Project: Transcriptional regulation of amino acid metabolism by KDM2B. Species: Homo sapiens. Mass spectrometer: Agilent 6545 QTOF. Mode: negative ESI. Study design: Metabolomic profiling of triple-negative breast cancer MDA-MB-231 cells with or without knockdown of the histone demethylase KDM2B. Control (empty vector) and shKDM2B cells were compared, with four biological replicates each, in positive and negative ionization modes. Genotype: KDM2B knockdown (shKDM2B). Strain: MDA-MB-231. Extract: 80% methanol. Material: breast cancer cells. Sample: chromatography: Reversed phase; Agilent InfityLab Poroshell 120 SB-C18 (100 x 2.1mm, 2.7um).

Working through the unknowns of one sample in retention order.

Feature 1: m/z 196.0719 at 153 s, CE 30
93.0442 16 C5H5N2-
110.0705 15 C5H8N3- (loss of C3H2O3)
128.0344 4 C5H6NO3- (loss of C3H4N2)
152.0828 5
154.0605 74 C6H8N3O2- (loss of C2H2O)
160.8403 100
178.0606 12 C8H8N3O2- (loss of H2O)
196.0727 49 C8H10N3O3- precursor
Call: Best ion formula, uncertain: C8H10N3O3-.

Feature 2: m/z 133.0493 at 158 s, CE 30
71.0123 47 C3H3O2- (loss of C2H6O2)
87.0075 57 C3H3O3- (loss of C2H6O)
107.0349 100 C3H7O4- (loss of C2H2)
133.0498 73 C5H9O4- precursor
Call: C5H9O4-; most likely C5H10O4 as [M-H]-. No structure assigned.
Chance of each structure for C5H10O4 [M-H]-: 2,5-Anhydro-xylitol, OCC1OCC(O)C1O, p=0.10; 2,3-Dihydroxy-2-Methylbutanoic Acid, CC(O)C(C)(O)C(=O)O, p=0.10; something else, p=0.80

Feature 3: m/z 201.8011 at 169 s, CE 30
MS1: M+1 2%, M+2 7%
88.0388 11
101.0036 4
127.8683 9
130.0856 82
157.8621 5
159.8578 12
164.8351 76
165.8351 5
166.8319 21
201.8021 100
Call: Likely inorganic or metal-containing ion.
